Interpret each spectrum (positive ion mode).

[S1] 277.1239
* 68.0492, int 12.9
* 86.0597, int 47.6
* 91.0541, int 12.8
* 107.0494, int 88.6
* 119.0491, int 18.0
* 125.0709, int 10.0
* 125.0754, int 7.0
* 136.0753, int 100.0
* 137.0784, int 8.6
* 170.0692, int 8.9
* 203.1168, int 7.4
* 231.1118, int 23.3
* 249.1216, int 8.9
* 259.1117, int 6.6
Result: Best ion formula, uncertain: C14H17N2O4+. (p = 0.80). It comes off at 104 s.
Peak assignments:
- m/z 249.1216 C13H17N2O3+ (CO lost)
- m/z 231.1118 C13H15N2O2+ (CH2O2 lost)
- m/z 203.1168 C12H15N2O+ (C2H2O3 lost)
- m/z 136.0753 C8H10NO+
- m/z 125.0709 C6H9N2O+
- m/z 119.0491 C8H7O+
- m/z 107.0494 C7H7O+
- m/z 91.0541 C7H7+
- m/z 86.0597 C4H8NO+
- m/z 68.0492 C4H6N+
Structure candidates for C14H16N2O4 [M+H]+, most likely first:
- cyclo(3-Hydroxy-Pro-Tyr), O=C1NC(Cc2ccc(O)cc2)C(=O)N2CC(O)CC12, p=12%
- none of these, p=88%

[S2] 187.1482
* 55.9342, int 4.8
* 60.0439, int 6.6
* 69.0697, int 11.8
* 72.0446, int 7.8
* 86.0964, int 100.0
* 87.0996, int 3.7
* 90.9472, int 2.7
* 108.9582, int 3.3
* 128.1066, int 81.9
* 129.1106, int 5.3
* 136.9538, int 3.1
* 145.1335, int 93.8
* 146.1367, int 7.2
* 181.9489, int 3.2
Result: Tentatively N-(5-acetamidopentyl)acetamide, CC(=O)NCCCCCNC(C)=O or a related isomer (C9H18N2O2, [M+H]+). (p = 0.52). It comes off at 106 s.
Peak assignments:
- m/z 145.1335 C7H17N2O+ (C2H2O lost)
- m/z 128.1066 C7H14NO+ (C2H5NO lost)
- m/z 86.0964 C5H12N+
- m/z 72.0446 C3H6NO+
- m/z 69.0697 C5H9+
- m/z 60.0439 C2H6NO+

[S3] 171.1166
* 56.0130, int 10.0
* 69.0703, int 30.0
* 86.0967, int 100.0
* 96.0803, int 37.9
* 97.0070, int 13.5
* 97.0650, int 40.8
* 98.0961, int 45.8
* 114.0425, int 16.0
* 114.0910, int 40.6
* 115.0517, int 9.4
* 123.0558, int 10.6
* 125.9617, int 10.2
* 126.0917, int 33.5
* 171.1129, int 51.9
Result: Likely formula C8H14N2O2 ([M+H]+, ion C8H15N2O2+). (p = 0.75). It comes off at 109 s.
Peak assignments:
- m/z 171.1129 C8H15N2O2+ (precursor)
- m/z 126.0917 C7H12NO+ (CH3NO lost)
- m/z 123.0558 C6H7N2O+ (C2H8O lost)
- m/z 114.0910 C6H12NO+ (C2H3NO lost)
- m/z 98.0961 C6H12N+ (C2H3NO2 lost)
- m/z 97.0650 C6H9O+ (C2H6N2O lost)
- m/z 96.0803 C6H10N+ (C2H5NO2 lost)
- m/z 86.0967 C5H12N+ (C3H3NO2 lost)
- m/z 69.0703 C5H9+
- m/z 56.0130 C2H2NO+

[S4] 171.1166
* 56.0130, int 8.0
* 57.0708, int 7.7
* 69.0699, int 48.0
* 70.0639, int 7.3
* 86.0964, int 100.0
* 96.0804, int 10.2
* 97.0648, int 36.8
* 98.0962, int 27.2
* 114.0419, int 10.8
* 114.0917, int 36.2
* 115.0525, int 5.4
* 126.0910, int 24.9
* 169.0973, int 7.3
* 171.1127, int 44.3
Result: Likely formula C8H14N2O2 ([M+H]+, ion C8H15N2O2+). (p = 0.77). It comes off at 111 s.
Peak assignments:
- m/z 171.1127 C8H15N2O2+ (precursor)
- m/z 126.0910 C7H12NO+ (CH3NO lost)
- m/z 114.0917 C6H12NO+ (C2H3NO lost)
- m/z 98.0962 C6H12N+ (C2H3NO2 lost)
- m/z 97.0648 C6H9O+ (C2H6N2O lost)
- m/z 96.0804 C6H10N+ (C2H5NO2 lost)
- m/z 86.0964 C5H12N+ (C3H3NO2 lost)
- m/z 69.0699 C5H9+
- m/z 57.0708 C4H9+
- m/z 56.0130 C2H2NO+

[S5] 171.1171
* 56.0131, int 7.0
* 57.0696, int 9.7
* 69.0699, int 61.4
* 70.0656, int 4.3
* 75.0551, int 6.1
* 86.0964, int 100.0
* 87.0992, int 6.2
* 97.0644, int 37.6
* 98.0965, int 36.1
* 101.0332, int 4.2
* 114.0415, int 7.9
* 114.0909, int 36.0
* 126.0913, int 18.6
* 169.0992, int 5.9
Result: Likely formula C8H14N2O2 ([M+H]+, ion C8H15N2O2+). (p = 0.77). It comes off at 112 s.
Peak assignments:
- m/z 126.0913 C7H12NO+ (CH3NO lost)
- m/z 114.0909 C6H12NO+ (C2H3NO lost)
- m/z 98.0965 C6H12N+ (C2H3NO2 lost)
- m/z 97.0644 C6H9O+ (C2H6N2O lost)
- m/z 86.0964 C5H12N+ (C3H3NO2 lost)
- m/z 75.0551 C2H7N2O+ (C6H8O lost)
- m/z 70.0656 C4H8N+
- m/z 69.0699 C5H9+
- m/z 57.0696 C4H9+
- m/z 56.0131 C2H2NO+

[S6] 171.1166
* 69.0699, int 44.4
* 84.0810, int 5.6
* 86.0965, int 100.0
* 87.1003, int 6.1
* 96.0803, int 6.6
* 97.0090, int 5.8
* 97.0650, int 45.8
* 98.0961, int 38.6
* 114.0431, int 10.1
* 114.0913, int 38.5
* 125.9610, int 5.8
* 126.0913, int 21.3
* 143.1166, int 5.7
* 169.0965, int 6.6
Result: Likely formula C8H14N2O2 ([M+H]+, ion C8H15N2O2+). (p = 0.77). It comes off at 115 s.
Peak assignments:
- m/z 126.0913 C7H12NO+ (CH3NO lost)
- m/z 114.0913 C6H12NO+ (C2H3NO lost)
- m/z 98.0961 C6H12N+ (C2H3NO2 lost)
- m/z 97.0650 C6H9O+ (C2H6N2O lost)
- m/z 96.0803 C6H10N+ (C2H5NO2 lost)
- m/z 86.0965 C5H12N+ (C3H3NO2 lost)
- m/z 84.0810 C5H10N+ (C3H5NO2 lost)
- m/z 69.0699 C5H9+

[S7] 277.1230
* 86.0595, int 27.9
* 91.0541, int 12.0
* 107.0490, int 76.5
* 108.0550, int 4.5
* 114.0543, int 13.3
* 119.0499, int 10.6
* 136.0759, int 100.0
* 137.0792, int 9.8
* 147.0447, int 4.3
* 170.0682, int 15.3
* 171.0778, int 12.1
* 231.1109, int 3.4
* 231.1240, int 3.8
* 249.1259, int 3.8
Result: Best ion formula, uncertain: C14H17N2O4+. (p = 0.80). It comes off at 117 s.
Peak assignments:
- m/z 170.0682 C7H10N2O3+•
- m/z 147.0447 C9H7O2+
- m/z 136.0759 C8H10NO+
- m/z 119.0499 C8H7O+
- m/z 114.0543 C5H8NO2+
- m/z 107.0490 C7H7O+
- m/z 91.0541 C7H7+
- m/z 86.0595 C4H8NO+
Structure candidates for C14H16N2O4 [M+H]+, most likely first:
- cyclo(3-Hydroxy-Pro-Tyr), O=C1NC(Cc2ccc(O)cc2)C(=O)N2CC(O)CC12, p=12%
- none of these, p=88%

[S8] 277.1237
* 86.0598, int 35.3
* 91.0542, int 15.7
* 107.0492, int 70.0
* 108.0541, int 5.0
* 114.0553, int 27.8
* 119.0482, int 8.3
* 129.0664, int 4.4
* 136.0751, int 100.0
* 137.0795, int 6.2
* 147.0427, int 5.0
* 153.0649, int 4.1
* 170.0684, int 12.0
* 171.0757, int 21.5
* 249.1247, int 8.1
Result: Best ion formula, uncertain: C14H17N2O4+. (p = 0.80). It comes off at 118 s.
Peak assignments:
- m/z 249.1247 C13H17N2O3+ (CO lost)
- m/z 171.0757 C7H11N2O3+
- m/z 170.0684 C7H10N2O3+•
- m/z 153.0649 C7H9N2O2+
- m/z 136.0751 C8H10NO+
- m/z 129.0664 C5H9N2O2+
- m/z 119.0482 C8H7O+
- m/z 114.0553 C5H8NO2+
- m/z 107.0492 C7H7O+
- m/z 91.0542 C7H7+
- m/z 86.0598 C4H8NO+
Structure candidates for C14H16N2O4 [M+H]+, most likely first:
- cyclo(3-Hydroxy-Pro-Tyr), O=C1NC(Cc2ccc(O)cc2)C(=O)N2CC(O)CC12, p=12%
- none of these, p=88%

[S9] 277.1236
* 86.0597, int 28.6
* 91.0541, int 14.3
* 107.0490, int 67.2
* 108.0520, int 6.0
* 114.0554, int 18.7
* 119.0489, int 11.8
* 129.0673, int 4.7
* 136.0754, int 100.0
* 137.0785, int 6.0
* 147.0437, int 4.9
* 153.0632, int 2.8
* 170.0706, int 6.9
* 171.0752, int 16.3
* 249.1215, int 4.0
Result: Best ion formula, uncertain: C14H17N2O4+. (p = 0.80). It comes off at 120 s.
Peak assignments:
- m/z 171.0752 C7H11N2O3+
- m/z 147.0437 C9H7O2+
- m/z 136.0754 C8H10NO+
- m/z 119.0489 C8H7O+
- m/z 114.0554 C5H8NO2+
- m/z 107.0490 C7H7O+
- m/z 91.0541 C7H7+
- m/z 86.0597 C4H8NO+
Structure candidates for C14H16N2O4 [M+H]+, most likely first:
- cyclo(3-Hydroxy-Pro-Tyr), O=C1NC(Cc2ccc(O)cc2)C(=O)N2CC(O)CC12, p=12%
- none of these, p=88%

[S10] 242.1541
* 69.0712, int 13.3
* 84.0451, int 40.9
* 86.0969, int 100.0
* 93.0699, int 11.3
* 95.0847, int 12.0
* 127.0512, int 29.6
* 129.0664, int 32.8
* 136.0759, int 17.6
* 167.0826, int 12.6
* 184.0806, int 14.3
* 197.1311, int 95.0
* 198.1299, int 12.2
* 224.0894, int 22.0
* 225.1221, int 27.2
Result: Best ion formula, uncertain: C16H20NO+. (p = 0.64). It comes off at 122 s.
Peak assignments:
- m/z 197.1311 C15H17+ (CH3NO lost)
- m/z 136.0759 C8H10NO+
- m/z 95.0847 C7H11+
- m/z 93.0699 C7H9+
- m/z 86.0969 C5H12N+
- m/z 84.0451 C4H6NO+

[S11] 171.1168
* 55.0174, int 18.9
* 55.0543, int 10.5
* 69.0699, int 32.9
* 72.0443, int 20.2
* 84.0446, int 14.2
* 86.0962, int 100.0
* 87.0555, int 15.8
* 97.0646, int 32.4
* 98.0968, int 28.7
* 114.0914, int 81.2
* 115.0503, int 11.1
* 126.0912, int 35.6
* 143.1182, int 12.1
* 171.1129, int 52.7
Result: Likely formula C8H14N2O2 ([M+H]+, ion C8H15N2O2+). (p = 0.77). It comes off at 124 s.
Peak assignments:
- m/z 171.1129 C8H15N2O2+ (precursor)
- m/z 143.1182 C7H15N2O+ (CO lost)
- m/z 126.0912 C7H12NO+ (CH3NO lost)
- m/z 115.0503 C4H7N2O2+ (C4H8 lost)
- m/z 114.0914 C6H12NO+ (C2H3NO lost)
- m/z 98.0968 C6H12N+ (C2H3NO2 lost)
- m/z 97.0646 C6H9O+ (C2H6N2O lost)
- m/z 87.0555 C3H7N2O+ (C5H8O lost)
- m/z 86.0962 C5H12N+ (C3H3NO2 lost)
- m/z 84.0446 C4H6NO+ (C4H9NO lost)
- m/z 72.0443 C3H6NO+ (C5H9NO lost)
- m/z 69.0699 C5H9+
- m/z 55.0543 C4H7+
- m/z 55.0174 C3H3O+

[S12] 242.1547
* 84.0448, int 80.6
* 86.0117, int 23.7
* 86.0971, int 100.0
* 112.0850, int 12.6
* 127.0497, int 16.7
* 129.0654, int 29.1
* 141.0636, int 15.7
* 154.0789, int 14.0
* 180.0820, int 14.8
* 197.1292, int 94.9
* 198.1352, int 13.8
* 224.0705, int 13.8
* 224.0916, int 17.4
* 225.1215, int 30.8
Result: Best ion formula, uncertain: C16H20NO+. Some main peaks are unassigned, so the spectrum may be mixed. It comes off at 125 s.

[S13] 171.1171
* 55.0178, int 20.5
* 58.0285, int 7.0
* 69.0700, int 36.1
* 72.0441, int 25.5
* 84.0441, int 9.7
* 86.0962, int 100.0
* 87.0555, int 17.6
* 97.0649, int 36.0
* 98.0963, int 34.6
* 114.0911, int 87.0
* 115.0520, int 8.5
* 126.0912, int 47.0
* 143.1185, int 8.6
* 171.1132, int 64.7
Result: Likely formula C8H14N2O2 ([M+H]+, ion C8H15N2O2+). (p = 0.78). It comes off at 126 s.
Peak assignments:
- m/z 171.1132 C8H15N2O2+ (precursor)
- m/z 143.1185 C7H15N2O+ (CO lost)
- m/z 126.0912 C7H12NO+ (CH3NO lost)
- m/z 114.0911 C6H12NO+ (C2H3NO lost)
- m/z 98.0963 C6H12N+ (C2H3NO2 lost)
- m/z 97.0649 C6H9O+ (C2H6N2O lost)
- m/z 87.0555 C3H7N2O+ (C5H8O lost)
- m/z 86.0962 C5H12N+ (C3H3NO2 lost)
- m/z 84.0441 C4H6NO+ (C4H9NO lost)
- m/z 72.0441 C3H6NO+ (C5H9NO lost)
- m/z 69.0700 C5H9+
- m/z 58.0285 C2H4NO+
- m/z 55.0178 C3H3O+

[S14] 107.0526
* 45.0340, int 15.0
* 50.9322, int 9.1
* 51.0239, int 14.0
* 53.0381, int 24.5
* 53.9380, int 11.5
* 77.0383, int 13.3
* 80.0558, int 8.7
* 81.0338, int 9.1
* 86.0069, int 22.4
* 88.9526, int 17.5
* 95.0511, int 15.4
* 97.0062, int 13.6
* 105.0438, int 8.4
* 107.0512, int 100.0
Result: Best ion formula, uncertain: C4H11OS+. It comes off at 127 s.

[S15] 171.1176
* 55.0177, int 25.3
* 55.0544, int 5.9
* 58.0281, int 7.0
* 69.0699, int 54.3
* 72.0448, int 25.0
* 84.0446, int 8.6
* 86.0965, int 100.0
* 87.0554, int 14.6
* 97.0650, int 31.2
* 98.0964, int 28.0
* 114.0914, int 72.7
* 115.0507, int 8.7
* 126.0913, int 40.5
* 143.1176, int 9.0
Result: Likely formula C8H14N2O2 ([M+H]+, ion C8H15N2O2+). (p = 0.78). It comes off at 127 s.
Peak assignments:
- m/z 143.1176 C7H15N2O+ (CO lost)
- m/z 126.0913 C7H12NO+ (CH3NO lost)
- m/z 115.0507 C4H7N2O2+ (C4H8 lost)
- m/z 114.0914 C6H12NO+ (C2H3NO lost)
- m/z 98.0964 C6H12N+ (C2H3NO2 lost)
- m/z 97.0650 C6H9O+ (C2H6N2O lost)
- m/z 87.0554 C3H7N2O+ (C5H8O lost)
- m/z 86.0965 C5H12N+ (C3H3NO2 lost)
- m/z 84.0446 C4H6NO+ (C4H9NO lost)
- m/z 72.0448 C3H6NO+ (C5H9NO lost)
- m/z 69.0699 C5H9+
- m/z 58.0281 C2H4NO+
- m/z 55.0544 C4H7+
- m/z 55.0177 C3H3O+

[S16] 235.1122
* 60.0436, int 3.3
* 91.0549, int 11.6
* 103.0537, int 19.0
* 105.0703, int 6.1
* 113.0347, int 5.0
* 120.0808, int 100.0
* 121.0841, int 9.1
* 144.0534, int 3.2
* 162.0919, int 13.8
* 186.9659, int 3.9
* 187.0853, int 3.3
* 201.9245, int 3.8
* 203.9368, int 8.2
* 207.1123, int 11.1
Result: Best ion formula, uncertain: C12H15N2O3+. A better scan would help confirm this. (p = 0.76). It comes off at 137 s.
Peak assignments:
- m/z 207.1123 C11H15N2O2+ (CO lost)
- m/z 162.0919 C10H12NO+ (C2H3NO2 lost)
- m/z 120.0808 C8H10N+
- m/z 113.0347 C4H5N2O2+
- m/z 105.0703 C8H9+
- m/z 103.0537 C8H7+
- m/z 91.0549 C7H7+
Structure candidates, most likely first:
- CYCLO(-PHE-SER), O=C1NC(Cc2ccccc2)C(=O)NC1CO as [M+H]+, p=11%
- Ser-phe, NC(CO)C(=O)NC(Cc1ccccc1)C(=O)O as [M+H-H2O]+, p=4%
- none of these, p=85%

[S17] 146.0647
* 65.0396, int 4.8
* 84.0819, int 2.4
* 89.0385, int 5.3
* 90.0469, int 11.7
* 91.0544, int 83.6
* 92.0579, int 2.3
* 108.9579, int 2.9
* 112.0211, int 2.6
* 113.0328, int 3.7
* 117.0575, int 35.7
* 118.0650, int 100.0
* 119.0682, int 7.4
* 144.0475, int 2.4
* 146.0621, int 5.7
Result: Best ion formula, uncertain: C6H12NOS+. This spectrum alone may not be enough to confirm it. Some main peaks are unassigned, so the spectrum may be mixed. It comes off at 140 s.

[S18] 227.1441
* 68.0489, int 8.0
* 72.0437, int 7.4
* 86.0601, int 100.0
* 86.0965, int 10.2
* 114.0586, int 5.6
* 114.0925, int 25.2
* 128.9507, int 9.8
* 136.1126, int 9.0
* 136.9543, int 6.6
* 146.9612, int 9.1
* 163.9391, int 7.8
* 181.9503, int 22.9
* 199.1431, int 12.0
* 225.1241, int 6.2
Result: Likely formula C11H18N2O3 ([M+H]+, ion C11H19N2O3+). (p = 0.80). It comes off at 151 s.
Peak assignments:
- m/z 199.1431 C10H19N2O2+ (CO lost)
- m/z 136.1126 C9H14N+ (C2H5NO3 lost)
- m/z 86.0965 C5H12N+
- m/z 86.0601 C4H8NO+
- m/z 72.0437 C3H6NO+
- m/z 68.0489 C4H6N+

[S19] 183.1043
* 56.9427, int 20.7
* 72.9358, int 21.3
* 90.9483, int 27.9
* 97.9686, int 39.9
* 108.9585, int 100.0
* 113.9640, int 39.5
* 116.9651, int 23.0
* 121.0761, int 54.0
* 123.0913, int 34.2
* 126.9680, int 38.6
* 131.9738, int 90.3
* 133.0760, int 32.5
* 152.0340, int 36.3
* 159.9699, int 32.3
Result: Best ion formula, uncertain: C10H15O3+. This spectrum alone may not be enough to confirm it. Some main peaks are unassigned, so the spectrum may be mixed. It comes off at 151 s.

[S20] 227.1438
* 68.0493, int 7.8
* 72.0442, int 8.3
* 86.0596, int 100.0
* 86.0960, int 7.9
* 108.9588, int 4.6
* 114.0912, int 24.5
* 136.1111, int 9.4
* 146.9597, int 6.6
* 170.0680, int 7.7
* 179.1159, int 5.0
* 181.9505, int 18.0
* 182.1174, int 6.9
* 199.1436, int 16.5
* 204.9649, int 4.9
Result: Likely formula C11H18N2O3 ([M+H]+, ion C11H19N2O3+). (p = 0.75). It comes off at 152 s.
Peak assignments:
- m/z 199.1436 C10H19N2O2+ (CO lost)
- m/z 182.1174 C10H16NO2+ (CH3NO lost)
- m/z 136.1111 C9H14N+ (C2H5NO3 lost)
- m/z 114.0912 C6H12NO+
- m/z 86.0960 C5H12N+
- m/z 86.0596 C4H8NO+
- m/z 72.0442 C3H6NO+
- m/z 68.0493 C4H6N+

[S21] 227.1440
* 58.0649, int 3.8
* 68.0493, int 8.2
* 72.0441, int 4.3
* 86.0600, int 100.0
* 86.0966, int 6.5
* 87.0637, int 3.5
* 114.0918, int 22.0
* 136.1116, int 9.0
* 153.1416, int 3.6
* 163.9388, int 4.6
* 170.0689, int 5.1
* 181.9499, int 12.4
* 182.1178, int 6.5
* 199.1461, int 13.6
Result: Likely formula C11H18N2O3 ([M+H]+, ion C11H19N2O3+). Likely class: Carboxylic acids and derivatives. (p = 0.76). It comes off at 153 s.
Peak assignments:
- m/z 182.1178 C10H16NO2+ (CH3NO lost)
- m/z 136.1116 C9H14N+ (C2H5NO3 lost)
- m/z 114.0918 C6H12NO+
- m/z 86.0966 C5H12N+
- m/z 86.0600 C4H8NO+
- m/z 72.0441 C3H6NO+
- m/z 68.0493 C4H6N+

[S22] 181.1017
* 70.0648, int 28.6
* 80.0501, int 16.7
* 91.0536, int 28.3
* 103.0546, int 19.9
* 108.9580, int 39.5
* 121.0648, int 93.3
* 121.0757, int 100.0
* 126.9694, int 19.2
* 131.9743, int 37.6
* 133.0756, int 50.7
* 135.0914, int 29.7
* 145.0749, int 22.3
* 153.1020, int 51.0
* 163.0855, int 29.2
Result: Best ion formula, uncertain: C9H13N2O2+. (p = 0.89). It comes off at 155 s.
Peak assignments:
- m/z 163.0855 C9H11N2O+ (H2O lost)
- m/z 153.1020 C8H13N2O+ (CO lost)
- m/z 145.0749 C9H9N2+ (2 H2O lost)
- m/z 135.0914 C8H11N2+ (CH2O2 lost)
- m/z 133.0756 C8H9N2+ (CH4O2 lost)
- m/z 121.0757 C7H9N2+ (C2H4O2 lost)
- m/z 121.0648 C8H9O+ (CH4N2O lost)
- m/z 103.0546 C8H7+ (CH6N2O2 lost)
- m/z 91.0536 C7H7+ (C2H6N2O2 lost)
- m/z 80.0501 C5H6N+
- m/z 70.0648 C4H8N+

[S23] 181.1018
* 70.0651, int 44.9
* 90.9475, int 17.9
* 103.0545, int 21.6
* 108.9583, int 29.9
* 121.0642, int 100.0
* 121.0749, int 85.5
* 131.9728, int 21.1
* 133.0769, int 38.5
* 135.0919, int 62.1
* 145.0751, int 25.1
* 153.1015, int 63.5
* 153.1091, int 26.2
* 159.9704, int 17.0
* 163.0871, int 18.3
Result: Best ion formula, uncertain: C9H13N2O2+. (p = 0.89). It comes off at 157 s.
Peak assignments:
- m/z 163.0871 C9H11N2O+ (H2O lost)
- m/z 153.1015 C8H13N2O+ (CO lost)
- m/z 145.0751 C9H9N2+ (2 H2O lost)
- m/z 135.0919 C8H11N2+ (CH2O2 lost)
- m/z 133.0769 C8H9N2+ (CH4O2 lost)
- m/z 121.0749 C7H9N2+ (C2H4O2 lost)
- m/z 121.0642 C8H9O+ (CH4N2O lost)
- m/z 103.0545 C8H7+ (CH6N2O2 lost)
- m/z 70.0651 C4H8N+

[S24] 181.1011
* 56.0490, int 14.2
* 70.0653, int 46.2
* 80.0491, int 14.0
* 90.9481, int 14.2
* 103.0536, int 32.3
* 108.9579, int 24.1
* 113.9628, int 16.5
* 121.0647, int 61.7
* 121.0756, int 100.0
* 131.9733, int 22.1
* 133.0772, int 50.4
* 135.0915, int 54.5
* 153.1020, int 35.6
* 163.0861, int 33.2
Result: Best ion formula, uncertain: C9H13N2O2+. (p = 0.89). It comes off at 158 s.
Peak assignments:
- m/z 163.0861 C9H11N2O+ (H2O lost)
- m/z 153.1020 C8H13N2O+ (CO lost)
- m/z 135.0915 C8H11N2+ (CH2O2 lost)
- m/z 121.0756 C7H9N2+ (C2H4O2 lost)
- m/z 121.0647 C8H9O+ (CH4N2O lost)
- m/z 103.0536 C8H7+ (CH6N2O2 lost)
- m/z 80.0491 C5H6N+
- m/z 70.0653 C4H8N+
- m/z 56.0490 C3H6N+

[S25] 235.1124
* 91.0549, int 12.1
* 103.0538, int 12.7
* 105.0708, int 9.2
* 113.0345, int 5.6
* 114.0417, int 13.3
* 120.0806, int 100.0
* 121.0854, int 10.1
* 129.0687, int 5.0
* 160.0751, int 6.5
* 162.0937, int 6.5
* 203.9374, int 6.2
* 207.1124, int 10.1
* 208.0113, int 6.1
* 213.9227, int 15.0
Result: Likely formula C12H14N2O3 ([M+H]+, ion C12H15N2O3+). (p = 0.79). It comes off at 167 s.
Peak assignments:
- m/z 207.1124 C11H15N2O2+ (CO lost)
- m/z 160.0751 C10H10NO+ (C2H5NO2 lost)
- m/z 129.0687 C10H9+
- m/z 120.0806 C8H10N+
- m/z 113.0345 C4H5N2O2+
- m/z 105.0708 C8H9+
- m/z 103.0538 C8H7+
- m/z 91.0549 C7H7+

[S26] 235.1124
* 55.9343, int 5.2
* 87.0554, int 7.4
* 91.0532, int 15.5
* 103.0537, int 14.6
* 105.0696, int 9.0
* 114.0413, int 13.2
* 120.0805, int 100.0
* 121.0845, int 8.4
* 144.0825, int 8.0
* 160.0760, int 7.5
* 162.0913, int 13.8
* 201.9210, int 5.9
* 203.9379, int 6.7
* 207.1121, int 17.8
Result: Likely formula C12H14N2O3 ([M+H]+, ion C12H15N2O3+). (p = 0.79). It comes off at 168 s.
Peak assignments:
- m/z 207.1121 C11H15N2O2+ (CO lost)
- m/z 162.0913 C10H12NO+ (C2H3NO2 lost)
- m/z 160.0760 C10H10NO+ (C2H5NO2 lost)
- m/z 120.0805 C8H10N+
- m/z 105.0696 C8H9+
- m/z 103.0537 C8H7+
- m/z 91.0532 C7H7+
- m/z 87.0554 C3H7N2O+

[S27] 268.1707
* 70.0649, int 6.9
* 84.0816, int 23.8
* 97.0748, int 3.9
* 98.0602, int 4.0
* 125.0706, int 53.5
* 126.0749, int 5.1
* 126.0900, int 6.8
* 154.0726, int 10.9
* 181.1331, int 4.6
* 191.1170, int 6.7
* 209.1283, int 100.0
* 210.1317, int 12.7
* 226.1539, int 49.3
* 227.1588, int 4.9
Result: Likely formula C13H21N3O3 ([M+H]+, ion C13H22N3O3+). A better scan would help confirm this. (p = 0.78). It comes off at 171 s.
Peak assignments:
- m/z 226.1539 C11H20N3O2+ (C2H2O lost)
- m/z 209.1283 C11H17N2O2+ (C2H5NO lost)
- m/z 191.1170 C11H15N2O+ (C2H7NO2 lost)
- m/z 181.1331 C10H17N2O+ (C3H5NO2 lost)
- m/z 154.0726 C7H10N2O2+•
- m/z 125.0706 C6H9N2O+
- m/z 84.0816 C5H10N+
- m/z 70.0649 C4H8N+
Structure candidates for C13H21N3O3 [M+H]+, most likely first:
- CC(=O)NCCCCC1NC(=O)C2CCCN2C1=O (in silico), p=17%
- none of these, p=83%

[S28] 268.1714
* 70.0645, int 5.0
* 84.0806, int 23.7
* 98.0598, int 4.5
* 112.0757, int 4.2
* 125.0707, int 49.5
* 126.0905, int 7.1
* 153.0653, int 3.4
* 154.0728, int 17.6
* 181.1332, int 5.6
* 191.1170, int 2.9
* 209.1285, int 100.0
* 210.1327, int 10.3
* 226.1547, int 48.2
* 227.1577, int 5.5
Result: Best ion formula, uncertain: C13H22N3O3+. (p = 0.57). It comes off at 173 s.
Peak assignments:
- m/z 226.1547 C11H20N3O2+ (C2H2O lost)
- m/z 209.1285 C11H17N2O2+ (C2H5NO lost)
- m/z 181.1332 C10H17N2O+ (C3H5NO2 lost)
- m/z 154.0728 C7H10N2O2+•
- m/z 126.0905 C7H12NO+
- m/z 125.0707 C6H9N2O+
- m/z 112.0757 C6H10NO+
- m/z 98.0598 C5H8NO+
- m/z 84.0806 C5H10N+
- m/z 70.0645 C4H8N+

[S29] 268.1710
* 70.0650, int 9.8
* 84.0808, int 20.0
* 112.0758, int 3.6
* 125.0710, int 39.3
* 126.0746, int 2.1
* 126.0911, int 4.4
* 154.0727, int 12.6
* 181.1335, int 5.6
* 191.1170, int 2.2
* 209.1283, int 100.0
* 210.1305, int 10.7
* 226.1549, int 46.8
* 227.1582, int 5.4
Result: Best ion formula, uncertain: C13H22N3O3+. (p = 0.57). It comes off at 174 s.
Peak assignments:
- m/z 226.1549 C11H20N3O2+ (C2H2O lost)
- m/z 209.1283 C11H17N2O2+ (C2H5NO lost)
- m/z 181.1335 C10H17N2O+ (C3H5NO2 lost)
- m/z 154.0727 C7H10N2O2+•
- m/z 126.0911 C7H12NO+
- m/z 125.0710 C6H9N2O+
- m/z 84.0808 C5H10N+
- m/z 70.0650 C4H8N+

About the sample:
Organism: Salinispora arenicola
Instrument: QToF Bruker Impact 2
Preparation in this study: Solid A1 agar culture 14 days at 28 C, biomass extracted 2 h with ethyl acetate, evaporated; analysed by LC-HRMS/MS on a Bruker Impact II QToF.
Run details: strain: SH-78; setting: solid culture; medium: A1 solid agar medium; time: 14 days; material: culture extract; extract: ethyl acetate
Title: Salinispora Arenicola Culture Solide 14 jours Acetate
Accession: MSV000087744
